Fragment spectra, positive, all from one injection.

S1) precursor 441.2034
  441.202 / 27 [precursor]
  420.405 / 6
  417.020 / 6
  399.017 / 5
  387.071 / 6
  380.066 / 6
  368.668 / 7
  363.139 / 5
  358.144 / 6 [C23H20NO3+]
  351.163 / 6
  351.092 / 6
  320.122 / 9
  301.126 / 5
  275.114 / 6
  265.159 / 17 [C19H21O+]
  255.141 / 5
  251.975 / 7
  247.143 / 5 [C14H19N2O2+]
  199.040 / 5 [C12H7O3+]
  178.063 / 19
  177.058 / 100
  167.075 / 6
  149.067 / 5
  147.046 / 6
  145.034 / 9
  122.018 / 7
  118.043 / 5
  109.077 / 5 [C6H9N2+]
Interpretation: Likely Diferuloyl putrescine, COc1cc(C=CC(=O)NCCCCNC(=O)C=Cc2ccc(O)c(OC)c2)ccc1O or a close isomer (C24H28N2O6, [M+H]+). Class: Cinnamic acids and derivatives. Estimated probability 0.74. Elutes at 3.5 min.
Chance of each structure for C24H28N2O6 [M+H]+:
- 0.41 Diferuloyl putrescine, COc1cc(C=CC(=O)NCCCCNC(=O)C=Cc2ccc(O)c(OC)c2)ccc1O
- 0.59 none of these

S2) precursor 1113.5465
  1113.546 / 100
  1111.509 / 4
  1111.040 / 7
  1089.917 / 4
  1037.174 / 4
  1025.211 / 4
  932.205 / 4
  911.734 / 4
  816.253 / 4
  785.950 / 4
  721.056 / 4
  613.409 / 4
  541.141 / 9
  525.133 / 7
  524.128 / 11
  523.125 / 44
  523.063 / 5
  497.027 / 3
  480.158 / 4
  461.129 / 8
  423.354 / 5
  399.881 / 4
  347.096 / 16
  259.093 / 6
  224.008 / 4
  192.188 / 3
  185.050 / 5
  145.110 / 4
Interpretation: Ion C53H86NaO23+, likely [M+Na]+ of C53H86O23; structure open. Elutes at 3.8 min.

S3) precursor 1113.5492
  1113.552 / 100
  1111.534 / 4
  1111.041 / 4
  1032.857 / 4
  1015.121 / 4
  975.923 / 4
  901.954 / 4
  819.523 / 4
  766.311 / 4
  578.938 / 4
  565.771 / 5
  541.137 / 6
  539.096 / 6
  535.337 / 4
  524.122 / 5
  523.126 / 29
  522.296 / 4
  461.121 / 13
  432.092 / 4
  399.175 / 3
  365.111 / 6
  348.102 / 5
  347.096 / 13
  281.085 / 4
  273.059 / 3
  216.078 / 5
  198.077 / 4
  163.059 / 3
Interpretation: Ion C53H86NaO23+, likely [M+Na]+ of C53H86O23; structure open. Elutes at 3.8 min.

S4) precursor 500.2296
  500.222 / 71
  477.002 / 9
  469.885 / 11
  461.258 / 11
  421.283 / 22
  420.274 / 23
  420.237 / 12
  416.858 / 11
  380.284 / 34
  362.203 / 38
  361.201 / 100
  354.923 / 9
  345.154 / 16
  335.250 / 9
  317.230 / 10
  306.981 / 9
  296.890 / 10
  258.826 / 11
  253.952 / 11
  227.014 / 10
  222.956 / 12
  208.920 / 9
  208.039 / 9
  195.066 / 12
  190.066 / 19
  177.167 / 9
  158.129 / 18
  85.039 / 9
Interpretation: Precursor loses SO3 to 420.274. Elutes at 3.9 min.

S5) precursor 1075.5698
  1075.567 / 25 [precursor]
  930.514 / 13
  929.509 / 19 [C47H77O18+]
  768.457 / 16
  767.454 / 16 [C41H67O13+]
  749.433 / 7 [C37H65O15+]
  599.398 / 17
  581.383 / 12
  442.368 / 6
  441.373 / 28 [C30H49O2+]
  424.366 / 36
  423.365 / 100 [C30H47O+]
  406.363 / 10
  405.356 / 20 [C23H49O5+]
  365.320 / 9 [C27H41+]
  323.098 / 7 [C12H19O10+]
  309.087 / 6
  279.108 / 8 [C11H19O8+]
  243.216 / 6
  205.163 / 9
  203.185 / 10
  189.170 / 7
  177.168 / 7
  163.068 / 15
  147.069 / 22
  145.056 / 6
  141.025 / 14
  133.055 / 6
Interpretation: Likely CC1OC(OC2CC(C)(C)CC3C4=CCC5C6(C)CCC(OC7OC(C(=O)O)C(O)C(O)C7OC7OC(CO)C(O)C(O)C7OC7OCC(O)C(O)C7O)C(C)(CO)C6CCC5(C)C4(C)CCC23C)C(O)C(O)C1O or a close isomer (C53H86O22, [M+H]+). Estimated probability 0.84. Elutes at 3.9 min.
Chance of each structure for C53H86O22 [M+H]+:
- 0.19 CC1OC(OC2C(OC3C(OC4CCC5(C)C(CCC6(C)C5CC=C5C7CC(C)(C)CC(O)C7(C)CCC56C)C4(C)CO)OC(C(=O)O)C(O)C3O)OC(CO)C(O)C2OC2OCC(O)C(O)C2O)C(O)C(O)C1O
- 0.19 CC1OC(OC2CC(C)(C)CC3C4=CCC5C6(C)CCC(OC7OC(C(=O)O)C(O)C(O)C7OC7OC(CO)C(O)C(O)C7OC7OCC(O)C(O)C7O)C(C)(CO)C6CCC5(C)C4(C)CCC23C)C(O)C(O)C1O
- 0.08 soysaponin A2, CC1OC(OC2C(OC3CC(C)(C)CC4C5=CCC6C7(C)CCC(OC8OC(C(=O)O)C(O)C(O)C8OC8OC(CO)C(O)C(O)C8O)C(C)(CO)C7CCC6(C)C5(C)CCC34C)OCC(O)C2O)C(O)C(O)C1O
- 0.06 CC1OC(OC2C(OC3C(OC4CCC5(C)C(CCC6(C)C5CC=C5C7CC(C)(C)CC(OC8OCC(O)C(O)C8O)C7(C)CCC56C)C4(C)CO)OC(C(=O)O)C(O)C3O)OC(CO)C(O)C2O)C(O)C(O)C1O
- 0.03 CC1OC(OC2C(OC3C(OC4CCC5(C)C(CCC6(C)C5CC=C5C7CC(C)(COC8OC(CO)C(O)C(O)C8O)CC(O)C7(C)CCC56C)C4(C)C)OC(C(=O)O)C(O)C3O)OCC(O)C2O)C(O)C(O)C1O
- 0.45 none of these

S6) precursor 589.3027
  589.304 / 100 [precursor]
  587.281 / 46
  547.664 / 8
  545.318 / 12
  494.034 / 8
  467.235 / 9 [C30H31N2O3+]
  465.226 / 32 [C28H33O6+]
  464.233 / 23 [C30H30N3O2+]
  462.204 / 18
  452.035 / 8
  417.990 / 9
  406.221 / 11 [C22H32NO6+]
  404.193 / 9
  390.183 / 8 [C23H24N3O3+]
  355.798 / 8
  354.756 / 9
  346.188 / 18
  344.175 / 62 [C22H22N3O+]
  343.167 / 77
  333.188 / 13
  331.171 / 16 [C23H23O2+]
  324.038 / 9
  315.176 / 10 [C23H23O+]
  309.142 / 9
  303.134 / 10 [C16H19N2O4+]
  269.133 / 12 [C21H17+]
  210.133 / 9
  185.082 / 9
Interpretation: Ion formula probably C33H41N4O6+. Estimated probability 0.58. Elutes at 4.0 min.
Chance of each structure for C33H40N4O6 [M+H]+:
- 0.38 C=CC1=C(C)C(CC2=NC(=Cc3[nH]c(CC4NC(=O)C(C)=C4CC)c(C)c3CCC(=O)O)C(CCC(=O)O)=C2C)NC1=O
- 0.62 none of these

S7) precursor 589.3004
  589.303 / 100 [precursor]
  587.292 / 39
  554.469 / 10
  548.907 / 11
  516.534 / 11
  492.146 / 10
  486.906 / 13
  466.233 / 16 [C26H32N3O5+]
  465.221 / 41 [C30H29N2O3+]
  464.218 / 28 [C26H30N3O5+]
  463.218 / 19
  462.204 / 39
  447.220 / 14
  431.250 / 14 [C31H31N2+]
  427.036 / 10
  413.241 / 12
  385.188 / 10 [C20H25N4O4+]
  364.174 / 13 [C19H26NO6+]
  348.205 / 27 [C22H26N3O+]
  346.198 / 29 [C15H28N3O6+]
  344.186 / 34 [C20H26NO4+]
  343.168 / 66
  333.191 / 16 [C17H25N4O3+]
  301.154 / 10 [C17H21N2O3+]
  297.122 / 10 [C17H17N2O3+]
  232.048 / 10
  204.115 / 13
  162.916 / 12
Interpretation: Ion C33H41N4O6+, likely [M+H]+ of C33H40N4O6; structure open. A better scan would help confirm this. Estimated probability 0.71. Elutes at 4.1 min.
Chance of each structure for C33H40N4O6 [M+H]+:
- 0.30 C=CC1=C(C)C(CC2=NC(=Cc3[nH]c(CC4NC(=O)C(C)=C4CC)c(C)c3CCC(=O)O)C(CCC(=O)O)=C2C)NC1=O
- 0.03 C=CC1=C(C)C(=O)NC1CC1=NC(=Cc2[nH]c(CC3NC(=O)C(CC)=C3C)c(C)c2CCC(=O)O)C(CCC(=O)O)=C1C
- 0.67 none of these

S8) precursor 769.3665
  769.363 / 100 [precursor]
  767.345 / 31
  645.287 / 36 [C34H45O12+]
  644.282 / 47
  643.268 / 11 [C36H39N2O9+]
  521.213 / 13
  520.216 / 30
  519.195 / 46
  501.185 / 23
  480.200 / 28
  479.206 / 90
  467.186 / 14 [C18H31N2O12+]
  461.196 / 13 [C28H29O6+]
  458.192 / 10 [C23H28N3O7+]
  385.186 / 11
  358.137 / 11
  357.147 / 16
  356.138 / 74 [C22H18N3O2+]
  349.190 / 11 [C22H25N2O2+]
  343.173 / 17
  338.128 / 10 [C22H16N3O+]
  303.242 / 11 [C19H31N2O+]
  303.172 / 87
  302.166 / 10 [C20H20N3+]
  301.151 / 10
  180.104 / 92
  177.061 / 11 [C4H9N4O4+]
  124.077 / 10 [C7H10NO+]
Interpretation: Ion formula probably C39H53N4O12+. Class: Tetrapyrroles and derivatives. Estimated probability 0.74. Elutes at 4.1 min.

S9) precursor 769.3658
  769.365 / 87 [precursor]
  767.353 / 14
  765.344 / 7
  646.288 / 9 [C33H44NO12+]
  645.278 / 9
  644.280 / 50 [C32H42N3O11+]
  520.204 / 22
  519.198 / 39
  501.178 / 7
  480.207 / 13
  479.202 / 100
  477.210 / 7
  461.194 / 7
  428.979 / 6
  357.135 / 9
  356.134 / 62 [C16H22NO8+]
  354.117 / 20
  343.169 / 9
  338.124 / 15 [C16H20NO7+]
  304.180 / 10 [C20H22N3+]
  303.172 / 62 [C17H23N2O3+]
  303.131 / 7
  301.155 / 6 [C17H21N2O3+]
  181.108 / 8
  180.107 / 66
  164.066 / 6 [C4H10N3O4+]
  162.097 / 7
  122.099 / 5
Interpretation: Ion C39H53N4O12+, likely [M+H]+ of C39H52N4O12; structure open. Class: Tetrapyrroles and derivatives. Estimated probability 0.72. Elutes at 4.1 min.

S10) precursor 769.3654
  769.367 / 100 [precursor]
  767.343 / 15
  645.280 / 10
  644.281 / 37
  520.215 / 14
  519.199 / 35
  481.218 / 7
  480.201 / 17
  479.203 / 94 [C23H31N2O9+]
  479.155 / 10
  477.175 / 8
  467.210 / 11
  385.180 / 11
  357.139 / 16
  356.136 / 60
  356.094 / 6
  355.123 / 7
  354.119 / 20 [C16H20NO8+]
  344.174 / 10
  343.176 / 6
  342.121 / 12
  304.174 / 12
  303.174 / 78 [C22H23O+]
  291.174 / 8 [C21H23O+]
  212.134 / 6
  180.105 / 64
  124.080 / 9
  122.104 / 8
Interpretation: Ion C39H53N4O12+, likely [M+H]+ of C39H52N4O12; structure open. Class: Tetrapyrroles and derivatives. Estimated probability 0.71. Elutes at 4.1 min.

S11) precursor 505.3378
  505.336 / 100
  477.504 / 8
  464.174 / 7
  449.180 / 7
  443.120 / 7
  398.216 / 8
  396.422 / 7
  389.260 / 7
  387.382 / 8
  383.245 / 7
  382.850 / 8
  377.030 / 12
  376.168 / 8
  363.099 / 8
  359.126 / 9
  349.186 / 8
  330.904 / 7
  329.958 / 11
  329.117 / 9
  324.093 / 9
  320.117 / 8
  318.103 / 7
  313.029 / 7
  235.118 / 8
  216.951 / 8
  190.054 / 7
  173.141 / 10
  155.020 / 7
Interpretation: Ion formula probably C24H50NaO9+. This ion alone may not settle the call. Elutes at 4.2 min.

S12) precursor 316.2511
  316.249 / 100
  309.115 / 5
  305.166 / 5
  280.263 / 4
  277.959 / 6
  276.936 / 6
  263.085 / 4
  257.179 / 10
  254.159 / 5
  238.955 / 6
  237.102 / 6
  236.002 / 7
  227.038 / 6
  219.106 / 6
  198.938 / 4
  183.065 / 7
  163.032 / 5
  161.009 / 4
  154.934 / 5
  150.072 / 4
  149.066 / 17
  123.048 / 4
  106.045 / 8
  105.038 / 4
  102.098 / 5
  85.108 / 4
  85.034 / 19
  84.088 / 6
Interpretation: Ion formula probably C17H34NO4+. A better scan would help confirm this. Elutes at 4.3 min.

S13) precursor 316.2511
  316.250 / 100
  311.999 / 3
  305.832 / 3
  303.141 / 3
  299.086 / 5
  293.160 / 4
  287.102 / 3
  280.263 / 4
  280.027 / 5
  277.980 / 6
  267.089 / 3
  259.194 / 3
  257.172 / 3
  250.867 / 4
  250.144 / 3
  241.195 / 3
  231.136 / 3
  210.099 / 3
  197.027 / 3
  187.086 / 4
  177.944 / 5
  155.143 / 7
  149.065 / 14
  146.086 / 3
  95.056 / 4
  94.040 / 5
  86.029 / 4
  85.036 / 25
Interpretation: Ion formula C17H34NO4+; adduct and structure open. A better scan would help confirm this. Elutes at 4.3 min.

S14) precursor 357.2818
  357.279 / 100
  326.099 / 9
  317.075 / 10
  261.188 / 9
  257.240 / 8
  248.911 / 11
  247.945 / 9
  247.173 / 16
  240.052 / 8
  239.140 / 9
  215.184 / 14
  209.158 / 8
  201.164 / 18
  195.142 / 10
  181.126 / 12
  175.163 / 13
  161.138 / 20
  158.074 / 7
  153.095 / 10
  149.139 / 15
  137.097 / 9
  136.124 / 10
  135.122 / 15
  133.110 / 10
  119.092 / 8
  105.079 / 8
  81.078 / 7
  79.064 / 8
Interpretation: Ion formula C24H37O2+; adduct and structure open. A better scan would help confirm this. Much of the strong signal is not assigned to this ion. Elutes at 4.3 min.

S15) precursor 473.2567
  449.292 / 5
  449.150 / 5
  441.162 / 5
  385.906 / 4
  375.292 / 24 [C24H39O3+]
  361.219 / 4 [C22H33O2S+]
  358.283 / 8
  357.281 / 100 [C21H41O2S+]
  331.986 / 4
  328.920 / 5
  321.252 / 4
  314.830 / 4
  289.214 / 4
  275.200 / 6 [C18H27O2+]
  247.177 / 12
  215.180 / 4 [C16H23+]
  202.174 / 4
  201.166 / 7 [C12H25S+]
  195.144 / 5
  184.044 / 5
  179.110 / 4
  176.034 / 4
  167.106 / 4 [C10H15O2+]
  149.137 / 8
  134.112 / 4
  123.125 / 5
  115.965 / 4
  110.075 / 4
Interpretation: Ion C24H41O7S+, likely [M+H]+ of C24H40O7S; structure open. Class: Steroids and steroid derivatives. Estimated probability 0.83. Elutes at 4.4 min.

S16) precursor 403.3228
  403.322 / 50 [precursor]
  386.313 / 17
  386.284 / 7
  385.312 / 100 [C26H41O2+]
  385.254 / 7
  378.016 / 9
  367.304 / 37
  365.002 / 7
  349.286 / 9 [C26H37+]
  293.100 / 10
  289.222 / 8
  277.232 / 8
  275.946 / 8
  257.163 / 8
  255.210 / 10 [C19H27+]
  213.164 / 8 [C16H21+]
  185.153 / 10 [C11H21O2+]
  173.134 / 10 [C13H17+]
  171.118 / 13 [C13H15+]
  163.148 / 7 [C12H19+]
  161.136 / 13
  159.117 / 7 [C12H15+]
  149.066 / 8
  145.110 / 10
  135.123 / 15
  129.098 / 27
  107.092 / 8
  81.078 / 7
Interpretation: Ion formula probably C26H43O3+. Estimated probability 0.60. Elutes at 4.4 min.
Chance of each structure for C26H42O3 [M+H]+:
- 0.20 CC(CCCC(C)(C)O)C1CCC2C(C=CC3=CC(O)CC(O)C3)=CCCC21C
- 0.09 CC(=O)C12CCCCC1CC1C3CC(C)C4(O)CC(O)CCC4(C)C3CCC12C
- 0.07 CC(CCCC(C)(C)O)C1CCC2C(=CC=C3CC(O)CCC3=O)CCCC21C
- 0.64 none of these

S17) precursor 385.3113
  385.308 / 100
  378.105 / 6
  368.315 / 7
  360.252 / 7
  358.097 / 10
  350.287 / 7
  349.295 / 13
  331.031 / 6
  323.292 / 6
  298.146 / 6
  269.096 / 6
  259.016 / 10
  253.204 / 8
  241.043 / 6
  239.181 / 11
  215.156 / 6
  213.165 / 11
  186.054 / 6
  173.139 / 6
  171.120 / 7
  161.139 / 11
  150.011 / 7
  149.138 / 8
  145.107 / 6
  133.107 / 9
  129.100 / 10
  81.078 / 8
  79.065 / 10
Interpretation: Ion formula probably C26H41O2+. A better scan would help confirm this. Elutes at 4.4 min.

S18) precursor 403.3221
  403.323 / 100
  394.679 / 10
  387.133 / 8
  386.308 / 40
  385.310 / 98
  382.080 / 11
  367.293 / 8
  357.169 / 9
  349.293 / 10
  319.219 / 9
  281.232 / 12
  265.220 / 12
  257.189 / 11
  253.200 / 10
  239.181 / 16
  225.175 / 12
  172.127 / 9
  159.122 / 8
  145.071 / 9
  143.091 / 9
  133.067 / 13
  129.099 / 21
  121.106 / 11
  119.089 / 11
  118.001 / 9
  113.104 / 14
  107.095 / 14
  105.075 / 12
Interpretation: Ion formula probably C26H43O3+. Elutes at 4.5 min.

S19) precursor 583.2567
  583.258 / 100 [precursor]
  552.224 / 9
  549.035 / 7
  524.525 / 7
  524.221 / 6 [C31H30N3O5+]
  499.205 / 9
  461.211 / 7
  450.210 / 7
  435.847 / 6
  418.826 / 9
  399.005 / 6
  376.174 / 6 [C20H26NO6+]
  374.969 / 7
  342.157 / 8
  336.100 / 7
  331.174 / 6
  314.015 / 6
  299.139 / 17 [C17H19N2O3+]
  298.124 / 14
  297.122 / 55 [C17H17N2O3+]
  261.017 / 8
  253.137 / 7
  242.108 / 7
  238.110 / 6
  209.118 / 13 [C12H17O3+]
  168.913 / 7
  165.066 / 6 [C8H9N2O2+]
  102.061 / 6
Interpretation: Ion formula probably C33H35N4O6+. Estimated probability 0.60. Elutes at 4.7 min.

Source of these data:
Species: Homo sapiens
Instrument: impact
Study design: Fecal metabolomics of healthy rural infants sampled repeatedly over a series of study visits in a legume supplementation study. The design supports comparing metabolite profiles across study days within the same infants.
Sample: material: feces; method: C18 reverse phase, ESI positive, Maxis Impact HD; clinical group: healthy; time: day 6; extract: ethanol-water (9:1)
Data set: Malawi Legume Study
MassIVE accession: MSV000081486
